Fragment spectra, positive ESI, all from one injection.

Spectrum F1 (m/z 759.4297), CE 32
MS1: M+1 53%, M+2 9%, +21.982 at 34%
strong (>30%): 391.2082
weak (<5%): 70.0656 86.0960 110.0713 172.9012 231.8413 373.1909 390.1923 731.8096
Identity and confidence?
Best ion formula, uncertain: C40H64NaO12+. This ion alone may not settle the call. tR 562 s.
Peaks:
  391.2082 = C20H32NaO6+

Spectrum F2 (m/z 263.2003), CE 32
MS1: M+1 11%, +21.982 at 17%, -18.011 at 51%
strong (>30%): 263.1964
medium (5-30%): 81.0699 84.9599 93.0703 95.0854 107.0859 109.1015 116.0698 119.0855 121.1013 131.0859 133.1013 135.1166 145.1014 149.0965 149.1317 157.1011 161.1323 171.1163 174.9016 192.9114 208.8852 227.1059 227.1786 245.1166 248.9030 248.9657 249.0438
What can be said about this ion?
Mass differences fit 2 H2O to 227.1786. Low-mass fragments fit 161.1323 C12H17+, 149.0965 C10H13O+, 145.1014 C11H13+, 135.1166 C10H15+, 133.1013 C10H13+, 131.0859 C10H11+, 121.1013 C9H13+, 119.0855 C9H11+, 109.1015 C8H13+, 107.0859 C8H11+, 95.0854 C7H11+, 93.0703 C7H9+, 81.0699 C6H9+. tR 562 s.

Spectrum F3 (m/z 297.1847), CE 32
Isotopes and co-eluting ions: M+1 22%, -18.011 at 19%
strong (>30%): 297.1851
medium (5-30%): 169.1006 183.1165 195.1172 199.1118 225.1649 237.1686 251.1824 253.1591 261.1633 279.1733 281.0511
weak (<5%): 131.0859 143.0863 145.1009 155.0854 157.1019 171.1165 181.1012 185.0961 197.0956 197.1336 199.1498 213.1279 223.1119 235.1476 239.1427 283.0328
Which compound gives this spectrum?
Composition C20H25O2+; not identified further. tR 563 s.
Peaks:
  297.1851 = C20H25O2+ (precursor)
  261.1633 = C20H21+ (2 H2O lost)
  253.1591 = C18H21O+ (C2H4O lost)
  239.1427 = C17H19O+ (C3H6O lost)
  235.1476 = C18H19+ (C2H6O2 lost)
  225.1649 = C17H21+ (C3H4O2 lost)
  223.1119 = C16H15O+ (C4H10O lost)
  213.1279 = C15H17O+ (C5H8O lost)
  199.1118 = C14H15O+ (C6H10O lost)
  197.1336 = C15H17+
  197.0956 = C14H13O+
  195.1172 = C15H15+
  185.0961 = C13H13O+
  183.1165 = C14H15+
  181.1012 = C14H13+
  171.1165 = C13H15+
  169.1006 = C13H13+
  157.1019 = C12H13+
  155.0854 = C12H11+
  145.1009 = C11H13+
  143.0863 = C11H11+
  131.0859 = C10H11+

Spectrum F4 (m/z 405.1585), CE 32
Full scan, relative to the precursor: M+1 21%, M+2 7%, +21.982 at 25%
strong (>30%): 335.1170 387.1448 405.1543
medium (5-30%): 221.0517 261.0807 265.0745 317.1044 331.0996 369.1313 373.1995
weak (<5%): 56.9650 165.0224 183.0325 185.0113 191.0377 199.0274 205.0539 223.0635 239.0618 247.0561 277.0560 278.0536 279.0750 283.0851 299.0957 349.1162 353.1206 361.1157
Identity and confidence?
Reads as iron adduct ion (FeC14H36NO6Cl+). A better scan would help confirm this. tR 563 s.

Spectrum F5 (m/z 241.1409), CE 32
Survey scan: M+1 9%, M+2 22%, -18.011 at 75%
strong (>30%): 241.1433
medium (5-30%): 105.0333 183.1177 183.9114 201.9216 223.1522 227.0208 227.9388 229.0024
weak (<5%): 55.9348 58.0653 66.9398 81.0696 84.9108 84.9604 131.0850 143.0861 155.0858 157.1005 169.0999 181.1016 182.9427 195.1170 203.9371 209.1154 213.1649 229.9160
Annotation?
Mass differences fit CH4O to 209.1154. Low-mass fragments fit 58.0653 C3H8N+. tR 563 s.

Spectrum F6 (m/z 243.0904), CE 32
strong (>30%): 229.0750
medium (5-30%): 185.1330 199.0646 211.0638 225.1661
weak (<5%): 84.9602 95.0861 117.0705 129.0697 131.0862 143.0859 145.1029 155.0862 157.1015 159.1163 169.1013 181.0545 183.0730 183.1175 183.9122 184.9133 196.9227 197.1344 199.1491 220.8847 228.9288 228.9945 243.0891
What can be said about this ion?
Reads as metal adduct ion. A better scan would help confirm this. The spectrum may be mixed. tR 563 s.

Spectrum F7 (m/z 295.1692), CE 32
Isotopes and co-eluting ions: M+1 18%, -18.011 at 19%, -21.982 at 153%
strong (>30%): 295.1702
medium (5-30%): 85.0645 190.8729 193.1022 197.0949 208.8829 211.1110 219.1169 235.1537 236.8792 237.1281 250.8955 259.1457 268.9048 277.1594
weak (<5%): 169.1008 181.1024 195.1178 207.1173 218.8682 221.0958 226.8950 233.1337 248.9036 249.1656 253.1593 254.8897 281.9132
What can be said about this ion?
Best ion formula, uncertain: C20H23O2+. tR 563 s.
Peaks:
  295.1702 = C20H23O2+ (precursor)
  277.1594 = C20H21O+ (H2O lost)
  253.1593 = C18H21O+ (C2H2O lost)
  237.1281 = C17H17O+ (C3H6O lost)
  221.0958 = C16H13O+ (C4H10O lost)
  219.1169 = C17H15+ (C3H8O2 lost)
  211.1110 = C15H15O+ (C5H8O lost)
  207.1173 = C16H15+ (C4H8O2 lost)
  195.1178 = C15H15+
  193.1022 = C15H13+
  169.1008 = C13H13+
  85.0645 = C5H9O+

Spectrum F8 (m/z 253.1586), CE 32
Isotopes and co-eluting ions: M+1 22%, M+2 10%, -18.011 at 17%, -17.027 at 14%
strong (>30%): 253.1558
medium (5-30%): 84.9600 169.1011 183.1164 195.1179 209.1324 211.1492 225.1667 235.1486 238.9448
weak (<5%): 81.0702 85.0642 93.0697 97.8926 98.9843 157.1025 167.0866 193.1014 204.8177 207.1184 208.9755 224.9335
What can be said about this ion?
Mass differences fit H2O to 235.1486, C2H2O to 211.1492. Low-mass fragments fit 169.1011 C13H13+, 93.0697 C7H9+, 81.0702 C6H9+. tR 564 s.

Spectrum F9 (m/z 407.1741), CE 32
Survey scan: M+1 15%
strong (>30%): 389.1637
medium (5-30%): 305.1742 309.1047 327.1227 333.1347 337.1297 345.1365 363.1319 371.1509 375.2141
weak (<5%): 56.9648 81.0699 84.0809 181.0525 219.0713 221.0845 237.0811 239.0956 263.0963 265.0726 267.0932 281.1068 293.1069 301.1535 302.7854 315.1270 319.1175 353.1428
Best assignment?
Mass differences fit H2O to 389.1637. Candidate ion formulas, none certain: C19H24FN4O5+, score 0.12. tR 564 s.

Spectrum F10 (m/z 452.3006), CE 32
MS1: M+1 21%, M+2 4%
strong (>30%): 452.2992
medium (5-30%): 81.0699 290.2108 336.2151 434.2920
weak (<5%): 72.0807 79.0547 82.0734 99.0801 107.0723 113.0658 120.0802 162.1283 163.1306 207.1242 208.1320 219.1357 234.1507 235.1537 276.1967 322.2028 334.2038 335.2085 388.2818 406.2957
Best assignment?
Composition C25H42NO6+; not identified further. tR 564 s.
Peaks:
  452.2992 = C25H42NO6+ (precursor)
  434.2920 = C25H40NO5+ (H2O lost)
  406.2957 = C24H40NO4+ (CH2O2 lost)
  290.2108 = C18H28NO2+
  276.1967 = C17H26NO2+
  235.1537 = C11H23O5+
  162.1283 = C11H16N+
  120.0802 = C8H10N+
  99.0801 = C6H11O+
  81.0699 = C6H9+
  72.0807 = C4H10N+

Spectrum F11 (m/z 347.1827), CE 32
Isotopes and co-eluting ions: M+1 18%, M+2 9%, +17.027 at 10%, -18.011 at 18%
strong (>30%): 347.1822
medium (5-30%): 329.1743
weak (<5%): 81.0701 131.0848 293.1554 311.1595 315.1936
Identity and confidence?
Best ion formula, uncertain: C18H28NaO5+. A better scan would help confirm this. tR 564 s.

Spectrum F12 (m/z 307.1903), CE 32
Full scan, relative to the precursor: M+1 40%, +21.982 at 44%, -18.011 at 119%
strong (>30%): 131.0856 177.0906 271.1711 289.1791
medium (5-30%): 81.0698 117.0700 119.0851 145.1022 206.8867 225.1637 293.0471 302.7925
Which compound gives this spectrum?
Composition C18H27O4+; not identified further. A better scan would help confirm this. tR 564 s.
Peaks:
  289.1791 = C18H25O3+ (H2O lost)
  225.1637 = C17H21+ (CH6O4 lost)
  177.0906 = C11H13O2+
  145.1022 = C11H13+
  131.0856 = C10H11+
  119.0851 = C9H11+
  117.0700 = C9H9+
  81.0698 = C6H9+

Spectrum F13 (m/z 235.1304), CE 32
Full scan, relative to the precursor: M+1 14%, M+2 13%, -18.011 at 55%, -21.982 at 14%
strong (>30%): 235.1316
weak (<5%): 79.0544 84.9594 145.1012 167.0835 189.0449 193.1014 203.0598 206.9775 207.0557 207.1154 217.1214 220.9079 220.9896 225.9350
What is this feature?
Best ion formula, uncertain: C12H20NaO3+. A better scan would help confirm this. tR 564 s.

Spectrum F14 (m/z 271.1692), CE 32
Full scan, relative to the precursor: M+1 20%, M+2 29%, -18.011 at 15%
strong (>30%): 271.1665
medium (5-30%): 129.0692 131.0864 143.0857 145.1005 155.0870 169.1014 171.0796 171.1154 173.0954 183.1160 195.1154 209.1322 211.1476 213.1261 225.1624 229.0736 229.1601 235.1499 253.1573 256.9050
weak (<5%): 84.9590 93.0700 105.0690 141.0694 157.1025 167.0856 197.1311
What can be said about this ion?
Mass differences fit C2H4O2 to 211.1476. Low-mass fragments fit 169.1014 C13H13+, 143.0857 C11H11+, 93.0700 C7H9+. tR 564 s.

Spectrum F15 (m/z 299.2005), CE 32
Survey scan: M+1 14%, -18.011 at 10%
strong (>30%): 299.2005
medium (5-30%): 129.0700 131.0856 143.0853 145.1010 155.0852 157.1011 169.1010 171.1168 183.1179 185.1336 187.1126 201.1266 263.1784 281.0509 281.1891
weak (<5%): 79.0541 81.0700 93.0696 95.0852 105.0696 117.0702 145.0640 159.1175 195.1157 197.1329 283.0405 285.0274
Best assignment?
Composition C20H27O2+; not identified further. tR 565 s.
Structure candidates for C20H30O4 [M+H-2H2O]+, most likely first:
  Prostaglandin J2, CCCCCC(O)C=CC1C(=O)C=CC1CC=CCCCC(=O)O (0.12)
  other (0.88)
Peaks:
  299.2005 = C20H27O2+ (precursor)
  201.1266 = C14H17O+ (C6H10O lost)
  197.1329 = C15H17+
  187.1126 = C13H15O+
  185.1336 = C14H17+
  183.1179 = C14H15+
  171.1168 = C13H15+
  169.1010 = C13H13+
  159.1175 = C12H15+
  157.1011 = C12H13+
  155.0852 = C12H11+
  145.1010 = C11H13+
  145.0640 = C10H9O+
  143.0853 = C11H11+
  131.0856 = C10H11+
  129.0700 = C10H9+
  117.0702 = C9H9+
  105.0696 = C8H9+
  95.0852 = C7H11+
  93.0696 = C7H9+
  81.0700 = C6H9+
  79.0541 = C6H7+

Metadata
Sample origin: Homo sapiens
MS platform: Thermo Q Exactive HF-X Orbitrap
Sample metadata: clinical group: normal semen quality; birth outcome: Not-live birth; material: seminal plasma; chromatography: Reversed phase; Acquity UPLC HSS T3 C18 (100 x 2.1mm, 1.8um)
Data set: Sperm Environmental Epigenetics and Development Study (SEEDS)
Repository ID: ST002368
